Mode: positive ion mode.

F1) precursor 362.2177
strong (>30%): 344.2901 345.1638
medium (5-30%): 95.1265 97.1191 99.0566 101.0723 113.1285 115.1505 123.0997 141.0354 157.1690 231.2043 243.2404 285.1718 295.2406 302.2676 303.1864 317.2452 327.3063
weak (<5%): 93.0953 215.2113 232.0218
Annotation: The ion is C17H32NO7+. A better scan would help confirm this. Elutes at 16.4 min.

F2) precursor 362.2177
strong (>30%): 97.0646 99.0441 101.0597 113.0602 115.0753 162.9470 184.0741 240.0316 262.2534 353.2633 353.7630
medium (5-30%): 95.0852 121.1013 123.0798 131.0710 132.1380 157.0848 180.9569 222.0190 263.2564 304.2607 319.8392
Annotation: By mass alone: 132.1380 C7H18NO+, 131.0710 C6H11O3+, 121.1013 C9H13+, 115.0753 C6H11O2+, 113.0602 C6H9O2+, 101.0597 C5H9O2+, 99.0441 C5H7O2+, 97.0646 C6H9O+, 95.0852 C7H11+. No formula scored well. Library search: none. Elutes at 16.4 min.

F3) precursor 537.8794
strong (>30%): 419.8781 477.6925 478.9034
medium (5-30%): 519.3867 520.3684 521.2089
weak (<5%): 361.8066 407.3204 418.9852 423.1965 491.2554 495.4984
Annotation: Reads as inorganic or metal-containing ion. A better scan would help confirm this. (p = 0.78). Elutes at 16.3 min.

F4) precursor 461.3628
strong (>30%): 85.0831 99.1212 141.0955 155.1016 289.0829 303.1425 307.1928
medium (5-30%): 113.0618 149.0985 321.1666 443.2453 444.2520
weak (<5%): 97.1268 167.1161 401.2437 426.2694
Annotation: The ion is C29H49O4+. A better scan would help confirm this. Much of the strong signal is not assigned to this ion. Elutes at 16.5 min.

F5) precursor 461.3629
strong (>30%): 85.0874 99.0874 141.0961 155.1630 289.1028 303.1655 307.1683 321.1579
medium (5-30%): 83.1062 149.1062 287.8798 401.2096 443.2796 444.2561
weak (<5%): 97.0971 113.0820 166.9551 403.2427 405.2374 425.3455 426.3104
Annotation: The ion is C29H49O4+. A better scan would help confirm this. Much of the strong signal is not assigned to this ion. Elutes at 16.3 min.

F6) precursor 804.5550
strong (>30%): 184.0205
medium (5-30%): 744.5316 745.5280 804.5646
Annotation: Best ion formula, uncertain: C46H79NO8P+. A better scan would help confirm this. Elutes at 16.4 min.

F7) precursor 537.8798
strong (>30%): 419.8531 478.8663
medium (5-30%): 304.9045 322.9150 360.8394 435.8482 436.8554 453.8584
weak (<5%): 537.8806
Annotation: Reads as inorganic or metal-containing ion. (p = 0.80). Elutes at 16.5 min.

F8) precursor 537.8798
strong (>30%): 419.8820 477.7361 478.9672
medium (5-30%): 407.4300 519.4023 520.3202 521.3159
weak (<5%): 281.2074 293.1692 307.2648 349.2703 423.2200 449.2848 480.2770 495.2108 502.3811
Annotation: Reads as inorganic or metal-containing ion. A better scan would help confirm this. (p = 0.78). Elutes at 16.5 min.

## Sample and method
Sample origin: Homo sapiens
Mass spectrometer: LTQ Velos ETD
Material: blood plasma
Clinical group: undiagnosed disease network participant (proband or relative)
Method: LC-MS/MS lipidomics positive mode
Study: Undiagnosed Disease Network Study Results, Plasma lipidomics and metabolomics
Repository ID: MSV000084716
